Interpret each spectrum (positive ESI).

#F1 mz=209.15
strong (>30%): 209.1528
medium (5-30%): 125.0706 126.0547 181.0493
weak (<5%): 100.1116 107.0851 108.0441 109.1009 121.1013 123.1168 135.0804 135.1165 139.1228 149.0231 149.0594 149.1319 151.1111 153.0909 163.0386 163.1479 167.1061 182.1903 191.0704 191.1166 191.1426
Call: Fragments with one fitting formula: 135.1165 C10H15+, 100.1116 C6H14N+. It comes off at 7.8 min.

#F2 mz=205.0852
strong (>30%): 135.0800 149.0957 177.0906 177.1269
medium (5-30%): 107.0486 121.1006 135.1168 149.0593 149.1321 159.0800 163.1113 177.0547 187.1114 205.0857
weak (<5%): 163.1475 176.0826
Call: Fragments with one fitting formula: 149.0957 C10H13O+. It comes off at 8.0 min.

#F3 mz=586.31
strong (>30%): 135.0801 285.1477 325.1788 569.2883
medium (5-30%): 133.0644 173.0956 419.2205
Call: Not annotated. It comes off at 8.0 min.

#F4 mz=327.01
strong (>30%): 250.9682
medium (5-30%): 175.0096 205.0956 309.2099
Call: Reads as inorganic or metal-containing ion. It comes off at 8.1 min.

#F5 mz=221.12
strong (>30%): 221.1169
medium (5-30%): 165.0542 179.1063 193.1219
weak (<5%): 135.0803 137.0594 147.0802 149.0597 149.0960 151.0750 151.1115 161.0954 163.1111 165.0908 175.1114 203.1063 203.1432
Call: No confident match or formula. It comes off at 8.2 min.

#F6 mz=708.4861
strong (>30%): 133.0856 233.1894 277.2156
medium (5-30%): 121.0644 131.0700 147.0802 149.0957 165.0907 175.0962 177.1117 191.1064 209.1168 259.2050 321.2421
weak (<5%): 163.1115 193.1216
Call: Fragments with one fitting formula: 133.0856 C6H13O3+, 131.0700 C6H11O3+. Often a marker: 133.0856 (polyethylene glycol unit); isomers are possible. It comes off at 8.3 min.

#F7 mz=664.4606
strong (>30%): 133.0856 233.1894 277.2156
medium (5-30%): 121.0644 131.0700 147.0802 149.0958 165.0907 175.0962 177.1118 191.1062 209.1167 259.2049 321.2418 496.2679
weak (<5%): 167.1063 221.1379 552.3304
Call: Fragments with one fitting formula: 149.0958 C10H13O+, 133.0856 C6H13O3+, 131.0700 C6H11O3+. Often a marker: 133.0856 (polyethylene glycol unit); isomers are possible. It comes off at 8.4 min.

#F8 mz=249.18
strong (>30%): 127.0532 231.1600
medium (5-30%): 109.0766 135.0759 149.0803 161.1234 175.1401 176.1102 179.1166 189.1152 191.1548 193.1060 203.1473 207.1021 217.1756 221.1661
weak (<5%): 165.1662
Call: Unknown. It comes off at 8.4 min.

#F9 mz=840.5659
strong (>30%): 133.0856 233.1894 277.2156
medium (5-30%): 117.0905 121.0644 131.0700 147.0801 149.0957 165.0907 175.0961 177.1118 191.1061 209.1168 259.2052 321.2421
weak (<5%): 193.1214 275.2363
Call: Fragments with one fitting formula: 133.0856 C6H13O3+, 131.0700 C6H11O3+. Often a marker: 133.0856 (polyethylene glycol unit); isomers are possible. It comes off at 8.4 min.

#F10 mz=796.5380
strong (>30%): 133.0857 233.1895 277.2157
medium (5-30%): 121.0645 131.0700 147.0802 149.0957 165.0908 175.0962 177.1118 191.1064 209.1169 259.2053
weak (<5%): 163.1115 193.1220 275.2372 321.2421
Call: Fragments with one fitting formula: 133.0857 C6H13O3+, 131.0700 C6H11O3+. Often a marker: 133.0857 (polyethylene glycol unit); isomers are possible. It comes off at 8.5 min.

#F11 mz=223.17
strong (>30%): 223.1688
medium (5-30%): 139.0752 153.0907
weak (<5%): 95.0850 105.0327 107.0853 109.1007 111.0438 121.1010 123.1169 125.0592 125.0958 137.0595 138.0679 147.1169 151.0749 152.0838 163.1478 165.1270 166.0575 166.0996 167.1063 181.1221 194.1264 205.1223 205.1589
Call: Fragments with one fitting formula: 163.1478 C12H19+, 147.1169 C11H15+, 125.0958 C8H13O+, 123.1169 C9H15+, 121.1010 C9H13+, 109.1007 C8H13+, 107.0853 C8H11+, 95.0850 C7H11+. It comes off at 8.5 min.

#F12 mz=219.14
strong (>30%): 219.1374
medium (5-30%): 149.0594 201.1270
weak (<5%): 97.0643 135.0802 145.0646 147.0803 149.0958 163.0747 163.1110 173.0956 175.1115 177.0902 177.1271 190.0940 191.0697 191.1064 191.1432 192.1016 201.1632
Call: No confident match or formula. It comes off at 8.5 min.

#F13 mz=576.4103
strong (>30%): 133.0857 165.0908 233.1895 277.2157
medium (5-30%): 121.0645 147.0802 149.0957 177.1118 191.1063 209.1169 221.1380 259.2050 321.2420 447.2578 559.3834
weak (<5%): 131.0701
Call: Fragments with one fitting formula: 149.0957 C10H13O+, 133.0857 C6H13O3+. Often a marker: 133.0857 (polyethylene glycol unit); isomers are possible. It comes off at 8.6 min.

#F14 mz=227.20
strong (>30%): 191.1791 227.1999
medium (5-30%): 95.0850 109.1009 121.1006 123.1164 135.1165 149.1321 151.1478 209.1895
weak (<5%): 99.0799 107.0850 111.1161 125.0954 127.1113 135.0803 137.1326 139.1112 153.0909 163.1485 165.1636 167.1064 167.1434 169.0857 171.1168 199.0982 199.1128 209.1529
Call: Fragments with one fitting formula: 167.1434 C11H19O+, 165.1636 C12H21+, 151.1478 C11H19+, 137.1326 C10H17+, 123.1164 C9H15+, 111.1161 C8H15+, 109.1009 C8H13+, 95.0850 C7H11+. It comes off at 8.6 min.

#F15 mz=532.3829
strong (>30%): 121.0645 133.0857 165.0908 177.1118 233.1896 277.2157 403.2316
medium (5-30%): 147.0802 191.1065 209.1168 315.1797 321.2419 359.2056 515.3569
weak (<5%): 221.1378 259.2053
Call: Fragments with one fitting formula: 133.0857 C6H13O3+. Often a marker: 133.0857 (polyethylene glycol unit); isomers are possible. It comes off at 8.7 min.

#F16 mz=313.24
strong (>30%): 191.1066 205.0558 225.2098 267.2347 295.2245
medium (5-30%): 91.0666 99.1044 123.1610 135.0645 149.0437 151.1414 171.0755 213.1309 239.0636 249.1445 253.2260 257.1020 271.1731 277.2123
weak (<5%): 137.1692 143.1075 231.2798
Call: No confident match or formula. It comes off at 8.8 min.

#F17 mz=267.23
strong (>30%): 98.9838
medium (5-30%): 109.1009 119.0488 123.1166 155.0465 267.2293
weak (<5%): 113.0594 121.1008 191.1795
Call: Fragments with one fitting formula: 123.1166 C9H15+, 109.1009 C8H13+. It comes off at 8.8 min.

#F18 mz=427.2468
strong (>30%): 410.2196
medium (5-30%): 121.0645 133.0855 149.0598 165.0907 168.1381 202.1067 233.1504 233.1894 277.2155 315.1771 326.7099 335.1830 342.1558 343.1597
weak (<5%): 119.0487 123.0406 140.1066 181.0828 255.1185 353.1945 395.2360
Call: Fragments with one fitting formula: 168.1381 C10H18NO+. It comes off at 8.8 min.

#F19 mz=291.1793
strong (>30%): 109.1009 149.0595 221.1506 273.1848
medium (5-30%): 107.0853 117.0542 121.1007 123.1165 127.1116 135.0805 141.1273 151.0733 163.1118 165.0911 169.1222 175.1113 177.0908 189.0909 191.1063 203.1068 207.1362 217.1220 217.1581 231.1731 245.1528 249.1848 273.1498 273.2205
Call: Fragments with one fitting formula: 169.1222 C10H17O2+, 163.1118 C11H15O+, 141.1273 C9H17O+, 135.0805 C9H11O+, 127.1116 C8H15O+, 123.1165 C9H15+, 117.0542 C5H9O3+, 109.1009 C8H13+, 107.0853 C8H11+. It comes off at 8.9 min.

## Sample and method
Organism or sample type: Homo sapiens
Acquired on: LTQ Orbitrap Velos
Run details: material: primary human microvascular endothelial cells; time: 24 h; extract: MPLEx chloroform phase (lipids); method: lipidomics, positive mode, HSS T3 column, LTQ Orbitrap Velos; treatment: mock infection
Title: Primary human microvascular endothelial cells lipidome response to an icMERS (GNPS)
Keywords: omics, lipidomics, MERS-CoV
